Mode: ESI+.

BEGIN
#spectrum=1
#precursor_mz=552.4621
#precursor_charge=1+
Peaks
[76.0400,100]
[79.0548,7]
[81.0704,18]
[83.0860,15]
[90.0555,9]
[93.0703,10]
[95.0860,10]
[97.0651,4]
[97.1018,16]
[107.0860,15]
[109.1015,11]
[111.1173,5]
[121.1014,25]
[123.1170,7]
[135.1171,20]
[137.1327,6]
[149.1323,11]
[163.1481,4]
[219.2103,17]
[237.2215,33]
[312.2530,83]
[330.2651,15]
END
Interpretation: [M+H]+ of C33H61NO5; a weak lead is CC(C)CCCCCCCC=CCCC(=O)OC(CCCCCCCCCCC(C)C)CC(=O)NCC(=O)O or something close to it. Likely class: Carboxylic acids and derivatives. (p = 0.51). Retention 690 s.
Peak assignments: 330.2651 C18H36NO4+; 237.2215 C16H29O+; 163.1481 C12H19+; 149.1323 C11H17+; 137.1327 C10H17+; 135.1171 C10H15+; 123.1170 C9H15+; 111.1173 C8H15+; 109.1015 C8H13+; 107.0860 C8H11+; 97.1018 C7H13+; 97.0651 C6H9O+; 95.0860 C7H11+; 93.0703 C7H9+; 90.0555 C3H8NO2+; 83.0860 C6H11+; 81.0704 C6H9+; 79.0548 C6H7+; 76.0400 C2H6NO2+
Candidates for C33H61NO5 [M+H]+, with the chance of each: CC(C)CCCCCCCC=CCCC(=O)OC(CCCCCCCCCCC(C)C)CC(=O)NCC(=O)O (0.21); 2-[8-[(Z)-pentadec-9-enoyl]oxyhexadecanoylamino]acetic acid, CCCCCC=CCCCCCCCC(=O)OC(CCCCCCCC)CCCCCCC(=O)NCC(=O)O (0.07); not listed (0.72)

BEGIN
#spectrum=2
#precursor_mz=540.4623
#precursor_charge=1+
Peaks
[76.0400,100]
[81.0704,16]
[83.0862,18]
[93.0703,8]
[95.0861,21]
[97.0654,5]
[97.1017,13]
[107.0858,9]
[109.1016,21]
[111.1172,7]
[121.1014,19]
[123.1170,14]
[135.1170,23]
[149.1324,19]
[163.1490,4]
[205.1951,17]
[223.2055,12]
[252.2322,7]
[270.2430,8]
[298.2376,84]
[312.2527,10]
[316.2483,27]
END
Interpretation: [M+H]+ of C32H61NO5; a weak lead is CC(C)CCCCCCCCCCCC(=O)OC(CCCCCCCCCC(C)C)CC(=O)NCC(=O)O or something close to it. Likely class: Carboxylic acids and derivatives. (p = 0.52). Retention 690 s.
Peak assignments: 316.2483 C17H34NO4+; 298.2376 C17H32NO3+; 270.2430 C16H32NO2+; 252.2322 C16H30NO+; 223.2055 C15H27O+; 205.1951 C15H25+; 163.1490 C12H19+; 149.1324 C11H17+; 135.1170 C10H15+; 123.1170 C9H15+; 111.1172 C8H15+; 109.1016 C8H13+; 107.0858 C8H11+; 97.1017 C7H13+; 97.0654 C6H9O+; 95.0861 C7H11+; 93.0703 C7H9+; 83.0862 C6H11+; 81.0704 C6H9+; 76.0400 C2H6NO2+
Candidates for C32H61NO5 [M+H]+, with the chance of each: CC(C)CCCCCCCCCCCC(=O)OC(CCCCCCCCCC(C)C)CC(=O)NCC(=O)O (0.36); 2-(8-pentadecanoyloxypentadecanoylamino)acetic acid, CCCCCCCCCCCCCCC(=O)OC(CCCCCCC)CCCCCCC(=O)NCC(=O)O (0.06); CC(C)CCCCCCCCCCC(=O)OC(CCCCCCCCCCC(C)C)CC(=O)NCC(=O)O (0.04); not listed (0.54)

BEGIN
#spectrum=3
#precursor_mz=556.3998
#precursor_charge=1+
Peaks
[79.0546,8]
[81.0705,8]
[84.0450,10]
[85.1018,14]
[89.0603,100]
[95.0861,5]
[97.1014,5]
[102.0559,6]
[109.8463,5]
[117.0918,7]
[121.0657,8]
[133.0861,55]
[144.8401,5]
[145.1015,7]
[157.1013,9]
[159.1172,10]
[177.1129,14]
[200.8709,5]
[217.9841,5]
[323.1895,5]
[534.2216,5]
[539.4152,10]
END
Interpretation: Ion C34H54NO5+, likely [M+H]+ of C34H53NO5; structure open. A better scan would help confirm this. (p = 0.80). Retention 695 s.
Peak assignments: 159.1172 C12H15+; 157.1013 C12H13+; 121.0657 C8H9O+; 117.0918 C6H13O2+; 102.0559 C4H8NO2+; 97.1014 C7H13+; 95.0861 C7H11+; 85.1018 C6H13+; 84.0450 C4H6NO+; 81.0705 C6H9+; 79.0546 C6H7+

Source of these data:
Source given for the study: environmental samples
MS platform: Q Exactive
Preparation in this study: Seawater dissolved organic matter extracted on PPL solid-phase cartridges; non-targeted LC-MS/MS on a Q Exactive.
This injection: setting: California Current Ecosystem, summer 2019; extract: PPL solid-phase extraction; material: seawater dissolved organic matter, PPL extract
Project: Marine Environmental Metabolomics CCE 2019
